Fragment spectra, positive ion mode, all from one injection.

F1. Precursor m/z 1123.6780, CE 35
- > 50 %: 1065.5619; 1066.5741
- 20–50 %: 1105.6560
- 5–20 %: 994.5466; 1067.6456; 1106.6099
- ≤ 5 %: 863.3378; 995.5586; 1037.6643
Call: Ion formula probably C60H92N8NaO11+. This scan alone may not settle the call. Some main peaks are unassigned, so the spectrum may be mixed. Retention 2954 s.

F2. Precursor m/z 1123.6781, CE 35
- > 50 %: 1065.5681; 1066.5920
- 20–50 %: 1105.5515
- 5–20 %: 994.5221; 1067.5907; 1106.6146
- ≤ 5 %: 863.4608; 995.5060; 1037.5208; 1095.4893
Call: Ion formula probably C60H92N8NaO11+. This scan alone may not settle the call. Some main peaks are unassigned, so the spectrum may be mixed. Retention 2953 s.

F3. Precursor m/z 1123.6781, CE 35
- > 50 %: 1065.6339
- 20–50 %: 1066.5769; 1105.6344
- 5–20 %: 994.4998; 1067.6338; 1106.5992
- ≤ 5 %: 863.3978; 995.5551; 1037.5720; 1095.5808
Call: [M+Na]+ of C60H92N8O11; a weak lead is Aureobasidin A, CCC(C)C1NC(=O)C2CCCN2C(=O)C(Cc2ccccc2)N(C)C(=O)C(Cc2ccccc2)NC(=O)C(C(C)C)N(C)C(=O)C(C(C)CC)OC(=O)C(C(C)(C)O)N(C)C(=O)C(CC(C)C)NC(=O)C(C(C)C)N(C)C1=O or something close to it. This scan alone may not settle the call. Retention 2956 s.
Possible structures for C60H92N8O11 [M+Na]+ (probability): Aureobasidin A, CCC(C)C1NC(=O)C2CCCN2C(=O)C(Cc2ccccc2)N(C)C(=O)C(Cc2ccccc2)NC(=O)C(C(C)C)N(C)C(=O)C(C(C)CC)OC(=O)C(C(C)(C)O)N(C)C(=O)C(CC(C)C)NC(=O)C(C(C)C)N(C)C1=O, p=0.68; other, p=0.32
Peak assignments: 1037.5720 C54H78N8NaO11+ loss of C6H14

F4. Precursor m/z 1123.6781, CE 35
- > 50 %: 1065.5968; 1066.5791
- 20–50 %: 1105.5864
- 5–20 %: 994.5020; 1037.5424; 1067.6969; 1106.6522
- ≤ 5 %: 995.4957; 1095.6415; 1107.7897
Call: [M+Na]+ of C60H92N8O11; a weak lead is Aureobasidin A, CCC(C)C1NC(=O)C2CCCN2C(=O)C(Cc2ccccc2)N(C)C(=O)C(Cc2ccccc2)NC(=O)C(C(C)C)N(C)C(=O)C(C(C)CC)OC(=O)C(C(C)(C)O)N(C)C(=O)C(CC(C)C)NC(=O)C(C(C)C)N(C)C1=O or something close to it. This scan alone may not settle the call. Retention 2957 s.
Possible structures for C60H92N8O11 [M+Na]+ (probability): Aureobasidin A, CCC(C)C1NC(=O)C2CCCN2C(=O)C(Cc2ccccc2)N(C)C(=O)C(Cc2ccccc2)NC(=O)C(C(C)C)N(C)C(=O)C(C(C)CC)OC(=O)C(C(C)(C)O)N(C)C(=O)C(CC(C)C)NC(=O)C(C(C)C)N(C)C1=O, p=0.14; other, p=0.86
Peak assignments: 1065.5968 C56H82N8NaO11+ loss of C4H10; 1106.6522 C60H89N7NaO11+ loss of NH3

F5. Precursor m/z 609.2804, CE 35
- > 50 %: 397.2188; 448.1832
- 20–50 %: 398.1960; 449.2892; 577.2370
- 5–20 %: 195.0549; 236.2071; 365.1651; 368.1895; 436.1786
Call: Ion formula probably C33H41N2O9+. Retention 2958 s.
Peak assignments: 195.0549 C12H7N2O+; 368.1895 C15H30NO9+; 398.1960 C23H28NO5+; 436.1786 C25H26NO6+ loss of C8H15NO3

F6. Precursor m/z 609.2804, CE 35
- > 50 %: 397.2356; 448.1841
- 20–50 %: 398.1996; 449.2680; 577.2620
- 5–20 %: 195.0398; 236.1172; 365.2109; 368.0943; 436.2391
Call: Tentatively Reserpine, COC(=O)C1C2CC3c4[nH]c5cc(OC)ccc5c4CCN3CC2CC(OC(=O)c2cc(OC)c(OC)c(OC)c2)C1OC (C33H40N2O9, [M+H]+). This scan alone may not settle the call. Retention 2957 s.
Possible structures for C33H40N2O9 [M+H]+ (probability): Reserpine, COC(=O)C1C2CC3c4[nH]c5cc(OC)ccc5c4CCN3CC2CC(OC(=O)c2cc(OC)c(OC)c(OC)c2)C1OC, p=0.51; Methoserpidine, COC(=O)C1C2CC3c4[nH]c5ccc(OC)cc5c4CCN3CC2CC(OC(=O)c2cc(OC)c(OC)c(OC)c2)C1OC, p=0.16; other, p=0.33
Peak assignments: 195.0398 C8H7N2O4+; 365.2109 C24H29O3+; 368.0943 C16H18NO9+

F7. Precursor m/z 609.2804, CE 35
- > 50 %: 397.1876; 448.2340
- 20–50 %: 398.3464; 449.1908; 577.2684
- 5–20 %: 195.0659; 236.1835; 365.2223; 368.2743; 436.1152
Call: Tentatively Reserpine, COC(=O)C1C2CC3c4[nH]c5cc(OC)ccc5c4CCN3CC2CC(OC(=O)c2cc(OC)c(OC)c(OC)c2)C1OC (C33H40N2O9, [M+H]+). This scan alone may not settle the call. Retention 2949 s.
Possible structures for C33H40N2O9 [M+H]+ (probability): Reserpine, COC(=O)C1C2CC3c4[nH]c5cc(OC)ccc5c4CCN3CC2CC(OC(=O)c2cc(OC)c(OC)c(OC)c2)C1OC, p=0.51; Methoserpidine, COC(=O)C1C2CC3c4[nH]c5ccc(OC)cc5c4CCN3CC2CC(OC(=O)c2cc(OC)c(OC)c(OC)c2)C1OC, p=0.05; other, p=0.44
Peak assignments: 195.0659 C10H11O4+; 236.1835 C11H26NO4+; 365.2223 C23H29N2O2+; 448.2340 C24H34NO7+ loss of C9H7NO2; 449.1908 C22H29N2O8+ loss of C11H12O

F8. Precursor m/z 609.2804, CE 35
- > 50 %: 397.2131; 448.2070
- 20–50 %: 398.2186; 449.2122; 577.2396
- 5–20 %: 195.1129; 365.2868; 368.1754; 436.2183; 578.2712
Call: Tentatively Reserpine, COC(=O)C1C2CC3c4[nH]c5cc(OC)ccc5c4CCN3CC2CC(OC(=O)c2cc(OC)c(OC)c(OC)c2)C1OC (C33H40N2O9, [M+H]+). Likely class: Corynanthean-type alkaloids. Retention 2955 s.
Possible structures for C33H40N2O9 [M+H]+ (probability): Reserpine, COC(=O)C1C2CC3c4[nH]c5cc(OC)ccc5c4CCN3CC2CC(OC(=O)c2cc(OC)c(OC)c(OC)c2)C1OC, p=0.56; Methoserpidine, COC(=O)C1C2CC3c4[nH]c5ccc(OC)cc5c4CCN3CC2CC(OC(=O)c2cc(OC)c(OC)c(OC)c2)C1OC, p=0.19; other, p=0.25
Peak assignments: 195.1129 C10H15N2O2+; 365.2868 C26H37O+

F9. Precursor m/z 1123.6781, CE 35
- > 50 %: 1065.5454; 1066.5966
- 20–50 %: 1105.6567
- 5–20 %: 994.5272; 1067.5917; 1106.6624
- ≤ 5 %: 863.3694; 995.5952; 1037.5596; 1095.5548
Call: Ion formula probably C60H92N8NaO11+. This scan alone may not settle the call. Some main peaks are unassigned, so the spectrum may be mixed. Retention 2950 s.

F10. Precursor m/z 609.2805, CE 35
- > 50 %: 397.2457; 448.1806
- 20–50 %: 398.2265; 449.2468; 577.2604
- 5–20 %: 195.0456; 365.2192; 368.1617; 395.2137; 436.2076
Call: Tentatively Reserpine, COC(=O)C1C2CC3c4[nH]c5cc(OC)ccc5c4CCN3CC2CC(OC(=O)c2cc(OC)c(OC)c(OC)c2)C1OC (C33H40N2O9, [M+H]+). This scan alone may not settle the call. Retention 2954 s.
Possible structures for C33H40N2O9 [M+H]+ (probability): Reserpine, COC(=O)C1C2CC3c4[nH]c5cc(OC)ccc5c4CCN3CC2CC(OC(=O)c2cc(OC)c(OC)c(OC)c2)C1OC, p=0.52; Methoserpidine, COC(=O)C1C2CC3c4[nH]c5ccc(OC)cc5c4CCN3CC2CC(OC(=O)c2cc(OC)c(OC)c(OC)c2)C1OC, p=0.10; other, p=0.38
Peak assignments: 195.0456 C13H7O2+; 395.2137 C27H27N2O+

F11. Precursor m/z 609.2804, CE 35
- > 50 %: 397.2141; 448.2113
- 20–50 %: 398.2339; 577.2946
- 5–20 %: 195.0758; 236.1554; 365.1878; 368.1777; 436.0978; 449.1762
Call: Tentatively Reserpine, COC(=O)C1C2CC3c4[nH]c5cc(OC)ccc5c4CCN3CC2CC(OC(=O)c2cc(OC)c(OC)c(OC)c2)C1OC (C33H40N2O9, [M+H]+). Retention 2948 s.
Possible structures for C33H40N2O9 [M+H]+ (probability): Reserpine, COC(=O)C1C2CC3c4[nH]c5cc(OC)ccc5c4CCN3CC2CC(OC(=O)c2cc(OC)c(OC)c(OC)c2)C1OC, p=0.56; Methoserpidine, COC(=O)C1C2CC3c4[nH]c5ccc(OC)cc5c4CCN3CC2CC(OC(=O)c2cc(OC)c(OC)c(OC)c2)C1OC, p=0.14; COC(=O)C1=C(OC)C(OC(=O)c2cc(OC)c(OC)c(OC)c2)CC2CN3CCC4c5ccc(OC)cc5NC4C3CC12, p=0.03; other, p=0.27
Peak assignments: 195.0758 C9H11N2O3+; 398.2339 C24H32NO4+; 448.2113 C27H30NO5+ loss of C6H11NO4

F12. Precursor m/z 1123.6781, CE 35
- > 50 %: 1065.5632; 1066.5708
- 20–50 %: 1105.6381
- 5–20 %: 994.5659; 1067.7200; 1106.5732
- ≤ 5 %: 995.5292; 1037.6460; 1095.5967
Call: Ion formula probably C60H92N8NaO11+. This scan alone may not settle the call. Some main peaks are unassigned, so the spectrum may be mixed. Retention 2951 s.

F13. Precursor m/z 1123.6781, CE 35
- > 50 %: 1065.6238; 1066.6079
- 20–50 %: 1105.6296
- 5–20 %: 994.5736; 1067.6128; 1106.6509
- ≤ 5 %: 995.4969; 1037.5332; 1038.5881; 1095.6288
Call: [M+Na]+ of C60H92N8O11; a weak lead is Aureobasidin A, CCC(C)C1NC(=O)C2CCCN2C(=O)C(Cc2ccccc2)N(C)C(=O)C(Cc2ccccc2)NC(=O)C(C(C)C)N(C)C(=O)C(C(C)CC)OC(=O)C(C(C)(C)O)N(C)C(=O)C(CC(C)C)NC(=O)C(C(C)C)N(C)C1=O or something close to it. Retention 2959 s.
Peak assignments: 1065.6238 C58H86N6NaO11+ loss of C2H6N2; 1106.6509 C60H89N7NaO11+ loss of NH3

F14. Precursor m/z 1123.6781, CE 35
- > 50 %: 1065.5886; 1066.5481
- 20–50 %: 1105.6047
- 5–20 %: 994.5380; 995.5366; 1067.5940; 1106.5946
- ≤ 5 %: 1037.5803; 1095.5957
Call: Ion formula probably C60H92N8NaO11+. This scan alone may not settle the call. Some main peaks are unassigned, so the spectrum may be mixed. Retention 2948 s.

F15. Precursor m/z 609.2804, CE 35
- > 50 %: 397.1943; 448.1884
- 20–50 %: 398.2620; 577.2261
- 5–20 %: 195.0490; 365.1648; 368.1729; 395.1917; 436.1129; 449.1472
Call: Tentatively Reserpine, COC(=O)C1C2CC3c4[nH]c5cc(OC)ccc5c4CCN3CC2CC(OC(=O)c2cc(OC)c(OC)c(OC)c2)C1OC (C33H40N2O9, [M+H]+). This scan alone may not settle the call. Retention 2951 s.
Possible structures for C33H40N2O9 [M+H]+ (probability): Reserpine, COC(=O)C1C2CC3c4[nH]c5cc(OC)ccc5c4CCN3CC2CC(OC(=O)c2cc(OC)c(OC)c(OC)c2)C1OC, p=0.50; Methoserpidine, COC(=O)C1C2CC3c4[nH]c5ccc(OC)cc5c4CCN3CC2CC(OC(=O)c2cc(OC)c(OC)c(OC)c2)C1OC, p=0.16; other, p=0.34
Peak assignments: 195.0490 C6H11O7+; 448.1884 C30H26NO3+ loss of C3H15NO6

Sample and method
Study organism: Cucurbita maxima
Mass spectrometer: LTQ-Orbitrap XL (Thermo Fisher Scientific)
This injection: organism: Cucurbita maxima; treatment: boiled; tissue: fruit; isolate: KDRI2022_SE67_CM0001
Dataset: LC-MS analysis of boiled squash
